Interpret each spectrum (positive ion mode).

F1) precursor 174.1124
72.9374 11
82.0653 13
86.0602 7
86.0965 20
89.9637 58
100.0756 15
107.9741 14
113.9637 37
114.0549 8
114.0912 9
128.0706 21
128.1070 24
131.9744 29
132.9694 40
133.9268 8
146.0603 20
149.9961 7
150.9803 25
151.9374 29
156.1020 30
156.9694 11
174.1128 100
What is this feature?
Likely formula C8H15NO3 ([M+H]+, ion C8H16NO3+). Much of the strong signal is not assigned to this ion. tR 0.2 min.

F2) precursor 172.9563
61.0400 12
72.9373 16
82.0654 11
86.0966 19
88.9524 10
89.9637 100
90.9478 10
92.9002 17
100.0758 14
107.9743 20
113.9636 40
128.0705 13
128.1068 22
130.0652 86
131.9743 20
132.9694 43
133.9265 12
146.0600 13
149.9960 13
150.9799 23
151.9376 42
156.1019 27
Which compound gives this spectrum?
Likely inorganic or metal-containing ion. A better scan would help confirm this. tR 0.2 min.

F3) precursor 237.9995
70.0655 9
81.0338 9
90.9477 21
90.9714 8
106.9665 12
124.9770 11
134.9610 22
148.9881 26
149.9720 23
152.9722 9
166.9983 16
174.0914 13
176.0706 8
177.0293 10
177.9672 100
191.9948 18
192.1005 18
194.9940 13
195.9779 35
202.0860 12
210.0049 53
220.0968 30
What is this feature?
Likely inorganic or metal-containing ion. tR 0.2 min.

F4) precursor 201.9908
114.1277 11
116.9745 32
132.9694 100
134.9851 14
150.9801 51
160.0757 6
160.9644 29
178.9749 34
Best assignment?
Likely inorganic or metal-containing ion. tR 0.2 min.

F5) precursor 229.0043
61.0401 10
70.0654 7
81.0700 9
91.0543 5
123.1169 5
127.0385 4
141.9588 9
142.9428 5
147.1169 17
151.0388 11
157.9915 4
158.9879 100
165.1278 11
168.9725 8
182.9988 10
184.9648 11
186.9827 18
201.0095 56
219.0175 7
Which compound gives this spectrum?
Mass differences fit CO to 201.0095, CH2O2 to 182.9988. tR 0.2 min.

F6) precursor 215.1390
61.0401 9
72.0810 100 C4H10N+
81.0336 30 C5H5O+
81.0700 8 C6H9+
89.9636 13
110.0600 5 C6H8NO+
116.9971 12
131.9856 9
133.1010 10
135.0075 11
137.0708 5 C7H9N2O+ loss of C3H10O2
149.9963 18
151.0753 5 C9H11O2+ loss of CH8N2O
154.9709 12
155.0704 12 C8H11O3+ loss of C2H8N2
172.9808 16
173.9723 8
174.1024 5
177.0294 15
191.9832 22
196.0962 12
215.1409 13 C10H19N2O3+ (precursor)
What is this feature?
Likely formula C10H18N2O3 ([M+H]+, ion C10H19N2O3+). A better scan would help confirm this. tR 0.2 min.

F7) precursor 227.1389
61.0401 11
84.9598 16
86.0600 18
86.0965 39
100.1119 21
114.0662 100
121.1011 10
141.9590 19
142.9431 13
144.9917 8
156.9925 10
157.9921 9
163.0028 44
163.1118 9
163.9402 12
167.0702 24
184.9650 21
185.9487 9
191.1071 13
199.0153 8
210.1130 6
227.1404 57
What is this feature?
Tentative composition C11H19N2O3+. This ion alone may not settle the call. tR 0.2 min.

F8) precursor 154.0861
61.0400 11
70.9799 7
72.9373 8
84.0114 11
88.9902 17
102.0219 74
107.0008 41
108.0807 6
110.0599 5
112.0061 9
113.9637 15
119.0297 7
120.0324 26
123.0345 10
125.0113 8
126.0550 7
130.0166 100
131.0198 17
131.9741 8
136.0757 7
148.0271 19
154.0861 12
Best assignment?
Composition C8H12NO2+; not identified further. A better scan would help confirm this. Much of the strong signal is not assigned to this ion. tR 0.2 min.

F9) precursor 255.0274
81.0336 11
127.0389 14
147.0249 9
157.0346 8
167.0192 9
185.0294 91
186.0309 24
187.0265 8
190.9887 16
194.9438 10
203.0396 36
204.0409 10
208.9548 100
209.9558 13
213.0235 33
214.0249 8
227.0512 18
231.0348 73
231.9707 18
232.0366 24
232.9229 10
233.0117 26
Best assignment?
Low-mass fragments fit 127.0389 C6H7O3+, 81.0336 C5H5O+. tR 0.2 min.

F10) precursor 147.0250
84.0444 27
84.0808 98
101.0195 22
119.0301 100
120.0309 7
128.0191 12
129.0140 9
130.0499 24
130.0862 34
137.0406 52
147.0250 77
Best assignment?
Likely magnesium adduct ion: MgC2H7N2O4+. tR 0.2 min.

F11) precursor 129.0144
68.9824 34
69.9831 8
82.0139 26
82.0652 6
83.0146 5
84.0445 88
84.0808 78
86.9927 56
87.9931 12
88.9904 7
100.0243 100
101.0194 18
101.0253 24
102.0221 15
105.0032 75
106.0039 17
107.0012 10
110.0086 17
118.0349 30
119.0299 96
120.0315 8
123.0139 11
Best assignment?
Likely magnesium adduct ion: MgC2H5N2O3+. tR 0.2 min.

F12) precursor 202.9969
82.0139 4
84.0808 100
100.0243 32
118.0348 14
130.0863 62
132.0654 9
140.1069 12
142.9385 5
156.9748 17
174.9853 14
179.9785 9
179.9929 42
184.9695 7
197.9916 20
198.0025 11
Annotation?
Not annotated. tR 0.2 min.

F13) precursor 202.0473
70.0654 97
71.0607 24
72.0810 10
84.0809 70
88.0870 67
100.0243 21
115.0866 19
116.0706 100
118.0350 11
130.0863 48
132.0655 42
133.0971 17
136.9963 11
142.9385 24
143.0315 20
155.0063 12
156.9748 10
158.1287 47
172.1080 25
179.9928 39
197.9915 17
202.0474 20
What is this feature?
Composition C9H9NNaO3+; not identified further. This ion alone may not settle the call. Much of the strong signal is not assigned to this ion. tR 0.2 min.

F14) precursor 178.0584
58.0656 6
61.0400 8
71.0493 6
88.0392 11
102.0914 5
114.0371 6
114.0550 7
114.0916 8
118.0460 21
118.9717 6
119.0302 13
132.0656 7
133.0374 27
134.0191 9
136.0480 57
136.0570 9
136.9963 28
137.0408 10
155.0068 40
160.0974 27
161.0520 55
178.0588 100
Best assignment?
Likely histidine, NC(Cc1c[nH]cn1)C(=O)O or a close isomer (C6H9N3O2, [M+Na]+). tR 0.3 min.

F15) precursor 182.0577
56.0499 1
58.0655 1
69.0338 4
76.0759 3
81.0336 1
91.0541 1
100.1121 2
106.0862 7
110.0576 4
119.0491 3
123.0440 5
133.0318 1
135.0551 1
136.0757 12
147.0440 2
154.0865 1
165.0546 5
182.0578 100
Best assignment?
Tentative composition C10H9NNaO+. This ion alone may not settle the call. tR 0.3 min.

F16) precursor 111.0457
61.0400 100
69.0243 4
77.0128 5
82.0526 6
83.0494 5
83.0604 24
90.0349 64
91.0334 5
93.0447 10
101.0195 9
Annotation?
No annotation. tR 0.3 min.

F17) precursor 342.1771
70.0654 73 C4H8N+
114.0662 5 C4H8N3O+
132.0654 24 C5H10NO3+
229.1179 100 C10H17N2O4+
230.1214 8
Identity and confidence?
Tentative composition C14H24N5O5+. tR 0.3 min.

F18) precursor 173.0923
60.0812 4 C3H10N+
70.0654 36 C4H8N+
114.0548 13 C5H8NO2+ loss of C2H5NO
114.0661 11
116.0705 100 C5H10NO2+ loss of C2H3NO
126.0913 4
127.0864 7 C6H11N2O+ loss of CH2O2
173.0921 16 C7H13N2O3+ (precursor)
Best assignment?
Likely Glycyl-L-proline, NCC(=O)N1CCCC1C(=O)O or a close isomer (C7H12N2O3, [M+H]+). Likely class: Carboxylic acids and derivatives. tR 0.3 min.
Possible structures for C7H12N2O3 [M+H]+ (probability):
0.87 Glycyl-L-proline, NCC(=O)N1CCCC1C(=O)O
0.13 none of these

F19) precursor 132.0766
72.0446 11 C3H6NO+ loss of CH4N2O
72.0810 14
86.0601 7
86.0965 33
87.0553 4 C3H7N2O+ loss of CH3NO
90.0549 100 C3H8NO2+ loss of CH2N2
114.0913 24
115.0502 5 C4H7N2O2+ loss of NH3
132.0767 53 C4H10N3O2+ (precursor)
Best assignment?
[M+H]+ of C4H9N3O2; best candidate, uncertain: Creatine, CN(CC(=O)O)C(=N)N. Likely class: Carboxylic acids and derivatives. A better scan would help confirm this. tR 0.3 min.
Possible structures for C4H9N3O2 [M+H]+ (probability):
0.67 Creatine, CN(CC(=O)O)C(=N)N
0.33 none of these

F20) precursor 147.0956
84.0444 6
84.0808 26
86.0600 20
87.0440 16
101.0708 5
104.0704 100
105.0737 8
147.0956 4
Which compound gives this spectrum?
Likely formula C5H11N3O2 ([M+H]+, ion C5H12N3O2+). The selected precursor is its M+1 isotope peak. tR 0.3 min.

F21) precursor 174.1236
57.0452 12 C2H5N2+
70.0654 6 C4H8N+
71.0606 18 C3H7N2+
84.0809 3 C5H10N+ loss of C2H6N2O2
86.0601 9 C4H8NO+ loss of C3H8N2O
86.0965 3 C5H12N+ loss of C2H4N2O2
87.0441 27 C4H7O2+ loss of C3H9N3
88.0869 3 C3H10N3+ loss of C4H6O2
104.0706 14 C4H10NO2+ loss of C3H6N2
112.0756 2 C6H10NO+ loss of CH6N2O
114.0550 11 C5H8NO2+ loss of C2H8N2
114.0912 3 C6H12NO+ loss of CH4N2O
116.0706 11 C5H10NO2+ loss of C2H6N2
125.0709 3 C6H9N2O+ loss of CH7NO
128.0705 4 C6H10NO2+ loss of CH6N2
128.1069 2
130.0863 2 C6H12NO2+ loss of CH4N2
143.0815 5 C6H11N2O2+ loss of CH5N
156.0655 3
156.1020 3
158.0599 3
174.1239 100 C7H16N3O2+ (precursor)
Best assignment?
Likely formula C7H15N3O2 ([M+H]+, ion C7H16N3O2+). Likely class: Carboxylic acids and derivatives. tR 0.4 min.
Possible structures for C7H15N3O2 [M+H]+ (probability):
0.21 CN=C(NC)NCCCC(=O)O (in silico)
0.79 none of these

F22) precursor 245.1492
86.0601 12 C4H8NO+
86.0965 59 C5H12N+
116.0706 5 C5H10NO2+
132.0655 100 C5H10NO3+
245.1507 8 C11H21N2O4+ (precursor)
Identity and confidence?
Likely CC(C)CC(N)C(=O)N1CC(O)CC1C(=O)O or a close isomer (C11H20N2O4, [M+H]+). Likely class: Carboxylic acids and derivatives. tR 0.4 min.
Possible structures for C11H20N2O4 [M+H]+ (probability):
0.70 CC(C)CC(N)C(=O)N1CC(O)CC1C(=O)O
0.13 isoleucyl-hydroxyproline, CCC(C)C(N)C(=O)N1CC(O)CC1C(=O)O
0.17 none of these

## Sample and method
Organism: Homo sapiens
Instrument: Q Exactive
Method: C18 RP-UHPLC, positive mode, Q Exactive
Material: urine
Clinical group: type 1 diabetes, overweight
Title: IIN - Seed Urine Data
Tags: Urine, Diabetes, Human
Accession: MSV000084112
